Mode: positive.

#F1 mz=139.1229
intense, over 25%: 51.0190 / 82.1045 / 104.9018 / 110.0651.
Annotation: Best ion formula, uncertain: C8H15N2+. Much of the strong signal is not assigned to this ion. tR 0.2 min. CE 57.

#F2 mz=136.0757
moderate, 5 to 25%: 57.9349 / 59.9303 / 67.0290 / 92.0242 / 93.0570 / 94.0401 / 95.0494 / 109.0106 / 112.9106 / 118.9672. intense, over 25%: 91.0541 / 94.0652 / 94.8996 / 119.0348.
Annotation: Ion formula C8H10NO+; adduct and structure open. The spectrum may be mixed. tR 1.0 min. CE 57.

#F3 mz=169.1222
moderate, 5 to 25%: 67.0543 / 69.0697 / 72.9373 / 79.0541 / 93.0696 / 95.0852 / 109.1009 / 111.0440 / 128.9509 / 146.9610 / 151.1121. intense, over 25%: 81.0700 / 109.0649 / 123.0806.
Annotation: C10H17O2+; most likely C10H16O2 as [M+H]+. No structure assigned. (p = 0.89) The spectrum may be mixed. tR 1.0 min. CE 57.
Assigned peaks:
  67.0543: C5H7+
  69.0697: C5H9+
  79.0541: C6H7+
  81.0700: C6H9+
  93.0696: C7H9+
  95.0852: C7H11+
  109.0649: C7H9O+
  109.1009: C8H13+
  111.0440: C6H7O2+
  123.0806: C8H11O+
  151.1121: C10H15O+
Chance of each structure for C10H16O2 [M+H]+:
  diosphenol, CC1=C(O)C(=O)C(C(C)C)CC1 (10%)
  Geranic acid, CC(C)=CCCC(C)=CC(=O)O (5%)
  Massoia lactone, CCCCCC1CC=CC(=O)O1 (4%)
  none of these (81%)

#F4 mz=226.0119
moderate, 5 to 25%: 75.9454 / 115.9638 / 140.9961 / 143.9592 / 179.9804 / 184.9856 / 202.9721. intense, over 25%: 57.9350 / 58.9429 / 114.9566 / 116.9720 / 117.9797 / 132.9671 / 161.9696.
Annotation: Likely inorganic or metal-containing ion. (p = 0.80). tR 1.1 min. CE 57.

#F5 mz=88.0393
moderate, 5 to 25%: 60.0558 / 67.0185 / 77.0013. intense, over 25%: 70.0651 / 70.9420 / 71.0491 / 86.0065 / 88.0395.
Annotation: Best ion formula, uncertain: C3H6NO2+. The spectrum may be mixed. tR 1.4 min. CE 57.

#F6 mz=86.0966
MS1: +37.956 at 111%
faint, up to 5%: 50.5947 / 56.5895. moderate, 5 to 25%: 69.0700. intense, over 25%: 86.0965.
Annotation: Ion formula C5H12N+; adduct and structure open. A better scan would help confirm this. tR 1.5 min. CE 57.

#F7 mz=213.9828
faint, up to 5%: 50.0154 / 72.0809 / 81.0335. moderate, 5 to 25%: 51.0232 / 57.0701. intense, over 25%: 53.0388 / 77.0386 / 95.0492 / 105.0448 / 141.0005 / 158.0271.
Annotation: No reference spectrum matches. Formula: undetermined. The spectrum may be mixed. tR 2.4 min. CE 57.

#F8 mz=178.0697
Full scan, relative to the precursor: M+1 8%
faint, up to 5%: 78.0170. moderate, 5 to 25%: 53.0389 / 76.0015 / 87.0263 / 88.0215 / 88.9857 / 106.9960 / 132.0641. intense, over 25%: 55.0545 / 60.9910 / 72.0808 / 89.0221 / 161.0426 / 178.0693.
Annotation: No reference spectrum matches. Formula: undetermined. Mass differences fit NH3 to 161.0426, CH2O2 to 132.0641. Fragments with one fitting formula: 72.0808 C4H10N+, 53.0389 C4H5+. tR 2.5 min. CE 57.

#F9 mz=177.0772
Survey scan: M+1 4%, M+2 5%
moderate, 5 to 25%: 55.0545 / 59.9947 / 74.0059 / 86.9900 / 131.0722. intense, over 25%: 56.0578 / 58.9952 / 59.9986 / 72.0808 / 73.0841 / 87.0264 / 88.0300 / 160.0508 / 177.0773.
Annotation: C7H14NO2S+; most likely C7H13NO2S as [M+H]+. No structure assigned. The selected precursor is its M+1 isotope peak. (p = 0.91). tR 2.7 min. CE 57.

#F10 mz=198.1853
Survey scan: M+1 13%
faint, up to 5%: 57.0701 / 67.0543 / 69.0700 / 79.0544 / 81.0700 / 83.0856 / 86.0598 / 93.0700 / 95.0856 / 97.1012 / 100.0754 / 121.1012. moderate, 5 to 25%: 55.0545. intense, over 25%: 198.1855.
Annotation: [M+H]+ of C12H23NO; a weak lead is Azacyclotridecan-2-one, O=C1CCCCCCCCCCCN1 or something close to it. (p = 0.50). tR 3.4 min. CE 57.
Assigned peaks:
  55.0545: C4H7+
  57.0701: C4H9+
  67.0543: C5H7+
  69.0700: C5H9+
  79.0544: C6H7+
  81.0700: C6H9+
  83.0856: C6H11+
  86.0598: C4H8NO+
  93.0700: C7H9+
  95.0856: C7H11+
  97.1012: C7H13+
  100.0754: C5H10NO+
  121.1012: C9H13+
  198.1855: C12H24NO+ (precursor)
Chance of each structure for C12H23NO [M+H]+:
  Azacyclotridecan-2-one, O=C1CCCCCCCCCCCN1 (39%)
  none of these (61%)

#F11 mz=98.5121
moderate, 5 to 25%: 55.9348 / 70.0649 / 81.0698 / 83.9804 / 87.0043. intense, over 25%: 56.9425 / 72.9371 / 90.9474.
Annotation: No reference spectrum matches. Formula: undetermined. tR 3.4 min. CE 57.

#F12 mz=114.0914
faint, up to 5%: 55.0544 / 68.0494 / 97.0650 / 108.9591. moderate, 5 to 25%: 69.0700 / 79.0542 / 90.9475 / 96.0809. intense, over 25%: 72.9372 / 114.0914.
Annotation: C6H12NO+; most likely C6H11NO as [M+H]+. No structure assigned. The spectrum may be mixed. tR 3.8 min. CE 57.

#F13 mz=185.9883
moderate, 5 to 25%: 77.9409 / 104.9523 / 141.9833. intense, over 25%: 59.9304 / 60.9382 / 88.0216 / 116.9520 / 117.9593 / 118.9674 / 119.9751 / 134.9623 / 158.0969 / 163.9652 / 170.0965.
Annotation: Likely inorganic or metal-containing ion. (p = 0.80) The spectrum may be mixed. tR 3.9 min. CE 57.

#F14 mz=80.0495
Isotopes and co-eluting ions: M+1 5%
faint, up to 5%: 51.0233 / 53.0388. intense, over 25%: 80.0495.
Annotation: Ion formula C5H6N+; adduct and structure open. Possibly formed in the source. (p = 0.99). tR 4.3 min. CE 57.
Assigned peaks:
  51.0233: C4H3+
  53.0388: C4H5+
  80.0495: C5H6N+ (precursor)

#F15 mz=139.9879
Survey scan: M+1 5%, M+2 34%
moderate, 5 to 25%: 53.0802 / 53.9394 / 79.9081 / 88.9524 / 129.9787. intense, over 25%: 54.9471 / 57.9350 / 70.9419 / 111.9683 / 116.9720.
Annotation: Likely inorganic or metal-containing ion. (p = 0.80). tR 4.7 min. CE 57.

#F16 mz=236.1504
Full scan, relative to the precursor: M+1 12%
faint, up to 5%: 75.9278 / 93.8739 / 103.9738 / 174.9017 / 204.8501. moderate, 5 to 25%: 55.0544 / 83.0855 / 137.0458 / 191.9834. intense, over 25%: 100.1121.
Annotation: C11H18N5O+; most likely C11H17N5O as [M+H]+. No structure assigned. (p = 0.82). tR 4.8 min. CE 57.
Assigned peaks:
  55.0544: C4H7+
  83.0855: C6H11+
  100.1121: C6H14N+
  137.0458: C5H5N4O+
Chance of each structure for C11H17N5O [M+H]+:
  NCCCCCCOc1ncnc2nc[nH]c12 (in silico) (11%)
  NCCCCCCn1cnc2c(=O)[nH]cnc21 (in silico) (8%)
  none of these (81%)

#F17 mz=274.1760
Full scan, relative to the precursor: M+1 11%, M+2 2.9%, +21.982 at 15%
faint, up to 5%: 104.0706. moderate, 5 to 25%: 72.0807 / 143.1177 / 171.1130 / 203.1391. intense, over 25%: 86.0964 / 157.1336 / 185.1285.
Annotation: C12H24N3O4+; most likely C12H23N3O4 as [M+H]+. No structure assigned. Class: Polypeptides. (p = 0.98). tR 5.3 min. CE 57.
Assigned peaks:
  72.0807: C4H10N+
  86.0964: C5H12N+
  104.0706: C4H10NO2+
  143.1177: C7H15N2O+
  157.1336: C8H17N2O+
  171.1130: C8H15N2O2+
  185.1285: C9H17N2O2+
  203.1391: C9H19N2O3+
Chance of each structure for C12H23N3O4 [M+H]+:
  Ile-Ala-Ala, CCC(C)C(N)C(=O)NC(C)C(=O)NC(C)C(=O)O (13%)
  Leu-Ala-Ala, CC(C)CC(N)C(=O)NC(C)C(=O)NC(C)C(=O)O (7%)
  Ala-Ile-Ala, CCC(C)C(NC(=O)C(C)N)C(=O)NC(C)C(=O)O (5%)
  Ala-Leu-Ala, CC(C)CC(NC(=O)C(C)N)C(=O)NC(C)C(=O)O (3%)
  none of these (72%)

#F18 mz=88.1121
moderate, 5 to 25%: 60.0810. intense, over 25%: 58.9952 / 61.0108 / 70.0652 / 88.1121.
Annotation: Best ion formula, uncertain: C5H14N+. A better scan would help confirm this. The spectrum may be mixed. tR 5.3 min. CE 57.

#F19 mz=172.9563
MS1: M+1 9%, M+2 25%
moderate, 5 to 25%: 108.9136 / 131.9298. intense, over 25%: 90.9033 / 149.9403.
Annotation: Likely inorganic or metal-containing ion. (p = 0.80). tR 5.9 min. CE 57.

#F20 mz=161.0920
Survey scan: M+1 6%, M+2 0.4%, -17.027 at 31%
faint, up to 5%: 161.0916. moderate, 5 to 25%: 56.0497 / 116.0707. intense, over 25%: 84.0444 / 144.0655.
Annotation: [M+H]+ of C6H12N2O3; best candidate, uncertain: Methyl 2,5-diamino-5-oxopentanoate, COC(=O)C(N)CCC(N)=O. Class: Carboxylic acids and derivatives. (p = 0.64). tR 6.0 min. CE 57.
Assigned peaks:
  56.0497: C3H6N+
  84.0444: C4H6NO+
  116.0707: C5H10NO2+
  144.0655: C6H10NO3+
  161.0916: C6H13N2O3+ (precursor)
Chance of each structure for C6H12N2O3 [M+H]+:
  Methyl 2,5-diamino-5-oxopentanoate, COC(=O)C(N)CCC(N)=O (64%)
  none of these (36%)

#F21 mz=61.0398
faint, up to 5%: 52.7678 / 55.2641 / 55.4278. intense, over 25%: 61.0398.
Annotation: Ion formula CH5N2O+; adduct and structure open. Possibly formed in the source. tR 6.1 min. CE 57.

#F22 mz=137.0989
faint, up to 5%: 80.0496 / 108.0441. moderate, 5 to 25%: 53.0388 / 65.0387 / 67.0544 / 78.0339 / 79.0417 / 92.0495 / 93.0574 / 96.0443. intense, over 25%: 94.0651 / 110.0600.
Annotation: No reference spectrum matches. Formula: undetermined. The spectrum may be mixed. tR 6.2 min. CE 57.

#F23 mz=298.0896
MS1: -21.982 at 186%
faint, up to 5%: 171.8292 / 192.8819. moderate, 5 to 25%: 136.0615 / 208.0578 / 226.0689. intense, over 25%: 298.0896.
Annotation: Ion formula C11H17NNaO7+; adduct and structure open. Another ion of the same compound would help confirm this. tR 6.2 min. CE 57.

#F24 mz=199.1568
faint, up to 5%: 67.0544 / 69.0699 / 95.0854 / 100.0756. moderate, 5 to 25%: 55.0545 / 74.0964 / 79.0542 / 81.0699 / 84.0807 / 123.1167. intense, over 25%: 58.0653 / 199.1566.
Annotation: Likely multiply charged ion. Another ion of the same compound would help confirm this. (p = 0.90). tR 6.2 min. CE 57.

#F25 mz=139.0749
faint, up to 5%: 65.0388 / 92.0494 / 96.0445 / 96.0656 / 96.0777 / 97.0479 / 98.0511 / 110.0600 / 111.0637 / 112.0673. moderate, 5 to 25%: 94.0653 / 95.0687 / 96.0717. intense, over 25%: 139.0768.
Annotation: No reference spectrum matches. Formula: undetermined. Fragments with one fitting formula: 110.0600 C6H8NO+, 96.0445 C5H6NO+, 94.0653 C6H8N+, 92.0494 C6H6N+, 65.0388 C5H5+. The spectrum may be mixed. tR 6.2 min. CE 57.

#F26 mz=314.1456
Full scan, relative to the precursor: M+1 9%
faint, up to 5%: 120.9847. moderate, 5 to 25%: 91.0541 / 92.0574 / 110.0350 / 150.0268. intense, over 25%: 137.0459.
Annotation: Best ion formula, uncertain: C19H21O4+. The selected precursor is its M+1 isotope peak. tR 6.4 min. CE 57.

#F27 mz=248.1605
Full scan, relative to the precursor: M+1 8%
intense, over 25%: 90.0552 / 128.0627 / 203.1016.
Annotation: Best ion formula, uncertain: C10H22N3O4+. Class: Carboxylic acids and derivatives. (p = 0.72). tR 6.4 min. CE 57.
Assigned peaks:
  90.0552: C3H8NO2+

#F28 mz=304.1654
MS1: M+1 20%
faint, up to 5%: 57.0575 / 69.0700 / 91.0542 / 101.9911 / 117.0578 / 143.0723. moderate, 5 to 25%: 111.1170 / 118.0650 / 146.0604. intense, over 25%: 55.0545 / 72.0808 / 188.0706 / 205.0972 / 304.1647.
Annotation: Likely Val-trp, CC(C)C(N)C(=O)NC(Cc1c[nH]c2ccccc12)C(=O)O or a close isomer (C16H21N3O3, [M+H]+). Class: Carboxylic acids and derivatives. (p = 0.86). tR 6.5 min. CE 57.
Assigned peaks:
  55.0545: C4H7+
  72.0808: C4H10N+
  91.0542: C7H7+
  111.1170: C8H15+
  118.0650: C8H8N+
  146.0604: C9H8NO+
  188.0706: C11H10NO2+
  205.0972: C11H13N2O2+
  304.1647: C16H22N3O3+ (precursor)
Chance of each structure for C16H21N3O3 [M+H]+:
  Val-trp, CC(C)C(N)C(=O)NC(Cc1c[nH]c2ccccc12)C(=O)O (86%)
  none of these (14%)

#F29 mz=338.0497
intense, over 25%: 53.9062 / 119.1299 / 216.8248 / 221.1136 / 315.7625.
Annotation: Likely inorganic or metal-containing ion. (p = 0.65). tR 6.7 min. CE 57.

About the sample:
Organism: Homo sapiens; Rickettsia parkeri
Acquired on: Thermo Q Exactive HF hybrid Orbitrap
Strain: A549
Treatment: Rickettsia parkeri infection
Time: 4 days
Material: A549 cells
Run details: genotype: Rickettsia parkeri & human
Title: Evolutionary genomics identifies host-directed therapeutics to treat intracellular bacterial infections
